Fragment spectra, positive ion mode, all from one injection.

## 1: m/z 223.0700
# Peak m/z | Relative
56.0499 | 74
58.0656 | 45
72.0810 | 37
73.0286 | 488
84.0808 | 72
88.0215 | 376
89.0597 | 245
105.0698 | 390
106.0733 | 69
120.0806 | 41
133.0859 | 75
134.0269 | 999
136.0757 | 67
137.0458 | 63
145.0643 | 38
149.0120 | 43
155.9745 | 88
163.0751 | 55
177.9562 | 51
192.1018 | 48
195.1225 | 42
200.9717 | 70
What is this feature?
Small ions: 136.0757 C8H10NO+, 89.0597 C4H9O2+, 84.0808 C5H10N+, 73.0286 C3H5O2+, 56.0499 C3H6N+. Often a marker: 89.0597 (polyethylene glycol unit); isomers are possible. Formula: undetermined. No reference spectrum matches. tR 65 s.

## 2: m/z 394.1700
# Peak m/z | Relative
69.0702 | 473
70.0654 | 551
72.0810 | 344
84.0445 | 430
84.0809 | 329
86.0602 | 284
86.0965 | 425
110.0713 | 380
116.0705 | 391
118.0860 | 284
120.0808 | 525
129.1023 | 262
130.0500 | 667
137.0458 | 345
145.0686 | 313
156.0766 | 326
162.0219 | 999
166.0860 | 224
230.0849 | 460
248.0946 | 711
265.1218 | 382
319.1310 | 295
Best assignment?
Neutral losses: C12H20O10 to 70.0654. Small ions: 156.0766 C6H10N3O2+, 137.0458 C5H5N4O+, 130.0500 C5H8NO3+, 129.1023 C6H13N2O+, 120.0808 C8H10N+, 118.0860 C5H12NO2+, 116.0705 C5H10NO2+, 110.0713 C5H8N3+, 86.0965 C5H12N+, 86.0602 C4H8NO+, 84.0809 C5H10N+, 84.0445 C4H6NO+, 72.0810 C4H10N+, 70.0654 C4H8N+, 69.0702 C5H9+. Often a marker: 120.0808 (phenylalanine immonium), 110.0713 (histidine immonium), 86.0965 (leucine or isoleucine immonium); isomers are possible. Formula: undetermined. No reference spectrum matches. tR 65 s.

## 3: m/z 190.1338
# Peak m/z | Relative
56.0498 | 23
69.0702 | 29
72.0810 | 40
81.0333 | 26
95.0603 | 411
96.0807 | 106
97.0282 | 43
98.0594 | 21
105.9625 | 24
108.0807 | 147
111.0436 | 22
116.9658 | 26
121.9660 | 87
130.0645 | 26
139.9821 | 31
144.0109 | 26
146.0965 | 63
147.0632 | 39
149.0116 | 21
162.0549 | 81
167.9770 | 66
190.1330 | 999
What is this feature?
C11H16N3+; most likely C11H15N3 as [M+H]+. No structure assigned. tR 66 s.
Assigned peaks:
56.0498 = C3H6N+
69.0702 = C5H9+
72.0810 = C4H10N+
95.0603 = C5H7N2+ (C6H9N lost)
96.0807 = C6H10N+ (C5H6N2 lost)
108.0807 = C7H10N+ (C4H6N2 lost)
130.0645 = C9H8N+ (C2H8N2 lost)
146.0965 = C10H12N+ (CH4N2 lost)
190.1330 = precursor

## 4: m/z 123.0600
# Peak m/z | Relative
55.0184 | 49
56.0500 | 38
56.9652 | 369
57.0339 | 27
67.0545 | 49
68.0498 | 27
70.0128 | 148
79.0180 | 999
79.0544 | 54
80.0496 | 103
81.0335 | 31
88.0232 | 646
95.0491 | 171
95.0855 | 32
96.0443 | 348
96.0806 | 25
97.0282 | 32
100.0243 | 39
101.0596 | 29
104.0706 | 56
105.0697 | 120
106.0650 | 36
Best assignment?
Neutral losses: H2O + NH3 to 88.0232. Formula: undetermined. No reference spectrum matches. tR 67 s.

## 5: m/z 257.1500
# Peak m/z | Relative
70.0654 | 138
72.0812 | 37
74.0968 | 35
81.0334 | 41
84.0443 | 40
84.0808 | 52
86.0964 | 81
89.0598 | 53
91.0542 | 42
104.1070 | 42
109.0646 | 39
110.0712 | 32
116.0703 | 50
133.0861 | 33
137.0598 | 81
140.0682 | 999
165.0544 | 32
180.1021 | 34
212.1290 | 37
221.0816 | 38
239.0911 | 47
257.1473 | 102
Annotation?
Small ions: 116.0703 C5H10NO2+, 89.0598 C4H9O2+, 86.0964 C5H12N+, 84.0808 C5H10N+, 70.0654 C4H8N+. Formula: undetermined. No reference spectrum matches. tR 68 s.

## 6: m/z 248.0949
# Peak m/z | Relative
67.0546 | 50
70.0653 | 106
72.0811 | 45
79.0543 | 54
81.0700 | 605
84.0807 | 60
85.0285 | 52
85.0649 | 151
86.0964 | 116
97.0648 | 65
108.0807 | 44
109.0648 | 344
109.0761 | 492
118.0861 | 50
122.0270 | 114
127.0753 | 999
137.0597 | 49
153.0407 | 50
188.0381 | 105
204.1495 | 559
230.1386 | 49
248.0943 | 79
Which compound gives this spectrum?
C10H18NO4S+; most likely C10H17NO4S as [M+H]+. No structure assigned. tR 70 s.
Assigned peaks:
67.0546 = C5H7+
70.0653 = C4H8N+
72.0811 = C4H10N+
79.0543 = C6H7+
81.0700 = C6H9+
84.0807 = C5H10N+
85.0285 = C4H5O2+
85.0649 = C5H9O+
86.0964 = C5H12N+
97.0648 = C6H9O+
108.0807 = C7H10N+
109.0648 = C7H9O+
118.0861 = C5H12NO2+
122.0270 = C3H8NO2S+
127.0753 = C7H11O2+
137.0597 = C8H9O2+
188.0381 = C7H10NO3S+ (C3H8O lost)
248.0943 = precursor

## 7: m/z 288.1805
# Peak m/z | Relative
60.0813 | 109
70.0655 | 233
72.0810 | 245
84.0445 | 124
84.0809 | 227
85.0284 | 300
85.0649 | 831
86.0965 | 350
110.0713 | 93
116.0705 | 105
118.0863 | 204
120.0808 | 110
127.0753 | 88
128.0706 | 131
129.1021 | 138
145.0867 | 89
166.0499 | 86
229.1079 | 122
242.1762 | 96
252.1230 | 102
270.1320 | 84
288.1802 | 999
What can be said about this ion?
Tentatively the lipid CAR 7:1;O (C14H25NO5, [M+H]+). tR 72 s.
Assigned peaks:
60.0813 = C3H10N+
70.0655 = C4H8N+
72.0810 = C4H10N+
84.0445 = C4H6NO+
84.0809 = C5H10N+
85.0284 = C4H5O2+
85.0649 = C5H9O+
86.0965 = C5H12N+
116.0705 = C5H10NO2+
118.0863 = C5H12NO2+
120.0808 = C8H10N+
127.0753 = C7H11O2+
128.0706 = C6H10NO2+
145.0867 = C7H13O3+
229.1079 = C11H17O5+ (C3H9N lost)
242.1762 = C13H24NO3+ (CH2O2 lost)
288.1802 = precursor

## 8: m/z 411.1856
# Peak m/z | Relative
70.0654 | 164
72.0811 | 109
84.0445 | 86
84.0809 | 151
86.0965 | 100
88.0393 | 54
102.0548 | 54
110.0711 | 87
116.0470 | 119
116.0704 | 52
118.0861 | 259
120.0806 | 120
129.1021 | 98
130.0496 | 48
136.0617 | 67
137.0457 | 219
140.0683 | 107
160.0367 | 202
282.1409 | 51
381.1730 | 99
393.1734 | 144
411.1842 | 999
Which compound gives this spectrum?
Small ions: 130.0496 C5H8NO3+, 120.0806 C8H10N+, 118.0861 C5H12NO2+, 116.0704 C5H10NO2+, 110.0711 C5H8N3+, 102.0548 C4H8NO2+, 88.0393 C3H6NO2+, 86.0965 C5H12N+, 84.0809 C5H10N+, 84.0445 C4H6NO+, 72.0811 C4H10N+, 70.0654 C4H8N+. Often a marker: 120.0806 (phenylalanine immonium), 110.0711 (histidine immonium), 86.0965 (leucine or isoleucine immonium); isomers are possible. Formula: undetermined. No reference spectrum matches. tR 73 s.

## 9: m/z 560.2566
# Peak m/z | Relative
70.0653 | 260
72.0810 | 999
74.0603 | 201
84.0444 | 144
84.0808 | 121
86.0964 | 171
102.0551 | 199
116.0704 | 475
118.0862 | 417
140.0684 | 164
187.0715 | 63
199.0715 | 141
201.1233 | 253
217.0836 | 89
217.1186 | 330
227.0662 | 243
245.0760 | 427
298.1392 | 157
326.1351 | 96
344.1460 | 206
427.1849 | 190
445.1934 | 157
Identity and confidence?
Small ions: 118.0862 C5H12NO2+, 116.0704 C5H10NO2+, 102.0551 C4H8NO2+, 86.0964 C5H12N+, 84.0808 C5H10N+, 84.0444 C4H6NO+, 74.0603 C3H8NO+, 72.0810 C4H10N+, 70.0653 C4H8N+. Often a marker: 86.0964 (leucine or isoleucine immonium), 70.0653 (proline immonium); isomers are possible. Formula: undetermined. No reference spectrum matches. tR 74 s.

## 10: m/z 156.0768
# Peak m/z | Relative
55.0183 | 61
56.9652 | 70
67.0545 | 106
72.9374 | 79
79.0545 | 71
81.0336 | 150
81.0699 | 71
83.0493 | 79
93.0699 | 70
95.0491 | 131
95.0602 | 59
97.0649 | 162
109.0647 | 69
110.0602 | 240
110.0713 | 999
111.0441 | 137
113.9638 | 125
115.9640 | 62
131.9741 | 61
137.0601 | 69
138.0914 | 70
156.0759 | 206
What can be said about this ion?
Neutral losses: CH2O2 to 110.0713. Ranked ion formulas (unconfirmed): C6H10N3O2+ (64% of fragment height). Top candidate: [M+H]+ of C6H9N3O2. Under C6H10N3O2+: peaks explained: 110.0713 C5H8N3+, 95.0602 C5H7N2+, 83.0493 C5H7O+, 81.0336 C5H5O+, 67.0545 C5H7+, 55.0183 C3H3O+. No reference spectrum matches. tR 75 s.

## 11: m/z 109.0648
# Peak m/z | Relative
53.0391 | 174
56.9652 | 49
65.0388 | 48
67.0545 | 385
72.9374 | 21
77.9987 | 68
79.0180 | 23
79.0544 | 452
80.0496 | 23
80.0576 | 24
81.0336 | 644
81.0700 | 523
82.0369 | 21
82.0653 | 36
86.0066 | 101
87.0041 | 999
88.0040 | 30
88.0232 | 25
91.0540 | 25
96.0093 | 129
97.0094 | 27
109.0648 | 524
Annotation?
C7H9O+; most likely C7H8O as [M+H]+. No structure assigned. tR 76 s.
Structure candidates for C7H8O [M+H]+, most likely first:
2-Allylfuran, C=CCc1ccco1 (6%)
3-prop-2-enylfuran, C=CCc1ccoc1 (4%)
something else (90%)
Assigned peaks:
53.0391 = C4H5+ (C3H4O lost)
65.0388 = C5H5+ (C2H4O lost)
67.0545 = C5H7+ (C2H2O lost)
79.0544 = C6H7+ (CH2O lost)
81.0336 = C5H5O+ (C2H4 lost)
81.0700 = C6H9+ (CO lost)
109.0648 = precursor

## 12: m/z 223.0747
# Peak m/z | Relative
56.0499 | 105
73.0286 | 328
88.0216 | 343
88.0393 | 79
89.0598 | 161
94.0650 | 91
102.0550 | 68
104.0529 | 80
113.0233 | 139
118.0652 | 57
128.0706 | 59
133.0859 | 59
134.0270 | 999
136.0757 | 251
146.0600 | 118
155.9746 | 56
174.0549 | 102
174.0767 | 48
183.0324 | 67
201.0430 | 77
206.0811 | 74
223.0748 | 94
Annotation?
[M+H]+ of C7H14N2O4S; best candidate, uncertain: Cystathionine, NC(CCSCC(N)C(=O)O)C(=O)O. tR 77 s.
Structure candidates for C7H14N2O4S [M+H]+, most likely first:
Cystathionine, NC(CCSCC(N)C(=O)O)C(=O)O (56%)
something else (44%)
Assigned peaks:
56.0499 = C3H6N+
73.0286 = C3H5O2+
88.0216 = C3H6NS+
88.0393 = C3H6NO2+
89.0598 = C4H9O2+
94.0650 = C6H8N+
102.0550 = C4H8NO2+
104.0529 = C4H10NS+
113.0233 = C5H5O3+
128.0706 = C6H10NO2+ (CH5NO2S lost)
133.0859 = C6H13O3+ (CH2N2OS lost)
134.0270 = C4H8NO2S+ (C3H7NO2 lost)
174.0767 = C7H12NO4+ (H3NS lost)
223.0748 = precursor

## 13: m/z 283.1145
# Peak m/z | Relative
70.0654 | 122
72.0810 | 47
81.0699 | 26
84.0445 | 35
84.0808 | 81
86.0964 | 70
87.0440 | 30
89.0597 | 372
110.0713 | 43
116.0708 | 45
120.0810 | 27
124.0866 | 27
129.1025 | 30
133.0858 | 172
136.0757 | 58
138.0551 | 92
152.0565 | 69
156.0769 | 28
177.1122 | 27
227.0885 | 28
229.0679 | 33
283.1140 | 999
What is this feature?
Small ions: 133.0858 C6H13O3+, 124.0866 C6H10N3+, 116.0708 C5H10NO2+, 89.0597 C4H9O2+, 87.0440 C4H7O2+, 84.0445 C4H6NO+, 81.0699 C6H9+, 72.0810 C4H10N+, 70.0654 C4H8N+. Often a marker: 133.0858 (polyethylene glycol unit), 89.0597 (polyethylene glycol unit), 70.0654 (proline immonium); isomers are possible. Ranked ion formulas (unconfirmed): C10H15N6O4+ (97% of fragment height). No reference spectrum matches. tR 85 s.

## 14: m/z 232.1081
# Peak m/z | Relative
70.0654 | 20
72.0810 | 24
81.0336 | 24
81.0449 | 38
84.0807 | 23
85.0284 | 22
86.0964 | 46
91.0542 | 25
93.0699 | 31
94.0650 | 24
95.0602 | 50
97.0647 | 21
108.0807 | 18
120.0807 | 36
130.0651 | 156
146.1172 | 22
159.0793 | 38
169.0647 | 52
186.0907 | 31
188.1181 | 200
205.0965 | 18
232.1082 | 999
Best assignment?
Ion formula probably C12H14N3O2+. tR 87 s.
Assigned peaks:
70.0654 = C4H8N+
72.0810 = C4H10N+
81.0336 = C5H5O+
81.0449 = C4H5N2+
84.0807 = C5H10N+
85.0284 = C4H5O2+
91.0542 = C7H7+
93.0699 = C7H9+
94.0650 = C6H8N+
95.0602 = C5H7N2+
97.0647 = C6H9O+
108.0807 = C7H10N+
120.0807 = C8H10N+
130.0651 = C9H8N+
159.0793 = C9H9N3+•
188.1181 = C11H14N3+ (CO2 lost)
205.0965 = C11H13N2O2+ (HCN lost)
232.1082 = precursor

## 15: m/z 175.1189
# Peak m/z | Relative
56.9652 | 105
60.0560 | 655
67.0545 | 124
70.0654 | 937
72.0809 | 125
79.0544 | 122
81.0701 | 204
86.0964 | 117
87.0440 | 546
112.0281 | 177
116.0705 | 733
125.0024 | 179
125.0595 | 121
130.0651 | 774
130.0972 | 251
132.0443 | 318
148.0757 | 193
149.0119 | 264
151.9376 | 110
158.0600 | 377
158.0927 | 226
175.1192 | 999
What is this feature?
[M+H]+ of C6H14N4O2; best candidate, uncertain: Arginine, NC(N)=NCCCC(N)C(=O)O. Class: Carboxylic acids and derivatives. tR 87 s.
Structure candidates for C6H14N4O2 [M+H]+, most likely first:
Arginine, NC(N)=NCCCC(N)C(=O)O (56%)
something else (44%)
Assigned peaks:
70.0654 = C4H8N+
72.0809 = C4H10N+
86.0964 = C5H12N+ (CH3N3O2 lost)
87.0440 = C4H7O2+ (C2H8N4 lost)
116.0705 = C5H10NO2+ (CH5N3 lost)
130.0972 = C5H12N3O+ (CH3NO lost)
158.0927 = C6H12N3O2+ (NH3 lost)
175.1192 = precursor

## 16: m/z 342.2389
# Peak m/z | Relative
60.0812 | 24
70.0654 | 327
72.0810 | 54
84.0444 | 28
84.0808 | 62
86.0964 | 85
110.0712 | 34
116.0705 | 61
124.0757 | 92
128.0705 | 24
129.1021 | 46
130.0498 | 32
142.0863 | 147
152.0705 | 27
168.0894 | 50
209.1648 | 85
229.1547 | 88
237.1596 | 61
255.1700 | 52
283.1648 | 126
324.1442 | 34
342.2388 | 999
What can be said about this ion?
Ion formula probably C17H32N3O4+. tR 88 s.
Assigned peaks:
60.0812 = C3H10N+
70.0654 = C4H8N+
72.0810 = C4H10N+
84.0444 = C4H6NO+
84.0808 = C5H10N+
86.0964 = C5H12N+
110.0712 = C5H8N3+
116.0705 = C5H10NO2+
124.0757 = C7H10NO+
128.0705 = C6H10NO2+
129.1021 = C6H13N2O+
130.0498 = C5H8NO3+
142.0863 = C7H12NO2+
152.0705 = C8H10NO2+
168.0894 = C8H12N2O2+•
209.1648 = C12H21N2O+
229.1547 = C11H21N2O3+
237.1596 = C13H21N2O2+
255.1700 = C13H23N2O3+ (C4H9NO lost)
283.1648 = C14H23N2O4+ (C3H9N lost)
342.2388 = precursor

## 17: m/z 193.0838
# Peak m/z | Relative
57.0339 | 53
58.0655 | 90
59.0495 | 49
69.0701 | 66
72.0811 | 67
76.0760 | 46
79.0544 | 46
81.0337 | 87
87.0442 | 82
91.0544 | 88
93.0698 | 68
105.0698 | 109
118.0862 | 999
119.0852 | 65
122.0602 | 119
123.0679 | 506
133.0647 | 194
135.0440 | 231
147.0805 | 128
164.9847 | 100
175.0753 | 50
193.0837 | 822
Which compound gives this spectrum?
Ion formula probably C9H14NaO3+. This ion alone may not settle the call. tR 89 s.

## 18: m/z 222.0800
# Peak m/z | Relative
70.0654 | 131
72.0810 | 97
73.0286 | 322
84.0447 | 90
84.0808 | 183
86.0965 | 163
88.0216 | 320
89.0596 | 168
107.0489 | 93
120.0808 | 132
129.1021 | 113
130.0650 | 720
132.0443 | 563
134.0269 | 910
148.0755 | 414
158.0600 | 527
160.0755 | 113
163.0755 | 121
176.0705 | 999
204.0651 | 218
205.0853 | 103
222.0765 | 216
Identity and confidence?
Small ions: 130.0650 C9H8N+, 120.0808 C8H10N+, 89.0596 C4H9O2+, 86.0965 C5H12N+, 84.0808 C5H10N+, 84.0447 C4H6NO+, 73.0286 C3H5O2+, 72.0810 C4H10N+, 70.0654 C4H8N+. Often a marker: 130.0650 (indole methylene), 89.0596 (polyethylene glycol unit), 86.0965 (leucine or isoleucine immonium); isomers are possible. Formula: undetermined. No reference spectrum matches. tR 90 s.

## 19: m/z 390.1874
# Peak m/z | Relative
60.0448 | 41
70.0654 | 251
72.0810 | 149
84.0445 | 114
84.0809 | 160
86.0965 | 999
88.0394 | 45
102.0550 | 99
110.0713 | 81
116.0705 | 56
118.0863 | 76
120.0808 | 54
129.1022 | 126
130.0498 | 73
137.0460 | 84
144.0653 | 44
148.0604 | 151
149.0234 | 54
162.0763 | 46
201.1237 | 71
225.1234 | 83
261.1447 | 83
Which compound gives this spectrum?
C16H28N3O8+; most likely C16H27N3O8 as [M+H]+. No structure assigned. tR 92 s.
Structure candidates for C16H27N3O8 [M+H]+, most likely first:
Leu-Glu-Glu, CC(C)CC(N)C(=O)NC(CCC(=O)O)C(=O)NC(CCC(=O)O)C(=O)O (22%)
Ile-Glu-Glu, CCC(C)C(N)C(=O)NC(CCC(=O)O)C(=O)NC(CCC(=O)O)C(=O)O (8%)
CC(C)CC(NC(=O)CCC(N)C(=O)O)C(=O)NC(CCC(=O)O)C(=O)O (7%)
Glu-Ile-Glu, CCC(C)C(NC(=O)C(N)CCC(=O)O)C(=O)NC(CCC(=O)O)C(=O)O (5%)
something else (58%)
Assigned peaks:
60.0448 = C2H6NO+
70.0654 = C4H8N+
72.0810 = C4H10N+
84.0445 = C4H6NO+
84.0809 = C5H10N+
86.0965 = C5H12N+
88.0394 = C3H6NO2+
102.0550 = C4H8NO2+
110.0713 = C5H8N3+
116.0705 = C5H10NO2+
118.0863 = C5H12NO2+
120.0808 = C8H10N+
129.1022 = C6H13N2O+
130.0498 = C5H8NO3+
144.0653 = C6H10NO3+
148.0604 = C5H10NO4+
149.0234 = C8H5O3+
162.0763 = C6H12NO4+
201.1237 = C9H17N2O3+
225.1234 = C11H17N2O3+
261.1447 = C11H21N2O5+

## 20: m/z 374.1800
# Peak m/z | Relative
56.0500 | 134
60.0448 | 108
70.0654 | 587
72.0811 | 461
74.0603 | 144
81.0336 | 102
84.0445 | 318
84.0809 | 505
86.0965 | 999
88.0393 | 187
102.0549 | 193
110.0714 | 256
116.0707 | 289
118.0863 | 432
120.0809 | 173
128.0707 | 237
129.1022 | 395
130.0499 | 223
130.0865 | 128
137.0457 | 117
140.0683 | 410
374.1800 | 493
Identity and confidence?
Ion formula probably C17H28NO8+. This ion alone may not settle the call. tR 92 s.
Assigned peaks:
56.0500 = C3H6N+
60.0448 = C2H6NO+
70.0654 = C4H8N+
72.0811 = C4H10N+
74.0603 = C3H8NO+
81.0336 = C5H5O+
84.0445 = C4H6NO+
84.0809 = C5H10N+
86.0965 = C5H12N+
88.0393 = C3H6NO2+
102.0549 = C4H8NO2+
116.0707 = C5H10NO2+
118.0863 = C5H12NO2+
120.0809 = C8H10N+
128.0707 = C6H10NO2+
130.0499 = C5H8NO3+
130.0865 = C6H12NO2+
374.1800 = precursor

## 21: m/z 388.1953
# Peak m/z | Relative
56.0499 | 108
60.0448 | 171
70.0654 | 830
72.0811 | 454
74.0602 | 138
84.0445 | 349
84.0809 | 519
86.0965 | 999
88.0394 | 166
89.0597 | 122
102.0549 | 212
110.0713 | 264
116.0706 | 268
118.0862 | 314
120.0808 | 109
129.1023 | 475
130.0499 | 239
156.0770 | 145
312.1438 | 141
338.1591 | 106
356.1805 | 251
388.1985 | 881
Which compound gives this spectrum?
Small ions: 130.0499 C5H8NO3+, 129.1023 C6H13N2O+, 120.0808 C8H10N+, 118.0862 C5H12NO2+, 116.0706 C5H10NO2+, 110.0713 C5H8N3+, 102.0549 C4H8NO2+, 89.0597 C4H9O2+, 88.0394 C3H6NO2+, 86.0965 C5H12N+, 84.0809 C5H10N+, 84.0445 C4H6NO+, 74.0602 C3H8NO+, 72.0811 C4H10N+, 70.0654 C4H8N+, 60.0448 C2H6NO+, 56.0499 C3H6N+. Often a marker: 110.0713 (histidine immonium), 84.0809 (lysine or pipecolate immonium), 84.0445 (glutamate or glutamine fragment); isomers are possible. Formula: undetermined. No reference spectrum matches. tR 93 s.

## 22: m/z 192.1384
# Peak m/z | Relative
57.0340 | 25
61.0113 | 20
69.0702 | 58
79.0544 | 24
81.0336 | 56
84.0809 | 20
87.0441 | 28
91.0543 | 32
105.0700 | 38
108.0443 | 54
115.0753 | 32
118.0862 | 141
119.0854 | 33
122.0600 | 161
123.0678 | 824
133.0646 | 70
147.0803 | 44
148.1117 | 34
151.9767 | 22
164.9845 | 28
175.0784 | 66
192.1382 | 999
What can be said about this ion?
C12H18NO+; most likely C12H17NO as [M+H]+. No structure assigned. tR 93 s.
Structure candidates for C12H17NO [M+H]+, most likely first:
4-methoxy-N-pent-4-enylaniline, C=CCCCNc1ccc(OC)cc1 (7%)
4-methoxy-N-(3-methylbut-2-enyl)aniline, COc1ccc(NCC=C(C)C)cc1 (3%)
something else (90%)
Assigned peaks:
69.0702 = C5H9+
81.0336 = C5H5O+
105.0700 = C8H9+ (C4H9NO lost)
108.0443 = C6H6NO+ (C6H12 lost)
122.0600 = C7H8NO+ (C5H10 lost)
123.0678 = C7H9NO+•
133.0646 = C9H9O+ (C3H9N lost)
147.0803 = C10H11O+ (C2H7N lost)
148.1117 = C10H14N+ (C2H4O lost)
192.1382 = precursor

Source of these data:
Source given for the study: environmental samples
MS platform: Q Exactive
Preparation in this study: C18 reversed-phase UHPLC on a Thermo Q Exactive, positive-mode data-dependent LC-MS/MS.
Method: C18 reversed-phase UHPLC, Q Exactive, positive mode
Project: EMP 500 Metabolomics
Tags: EMP500, Earth Microbiome Project, Metabolomics
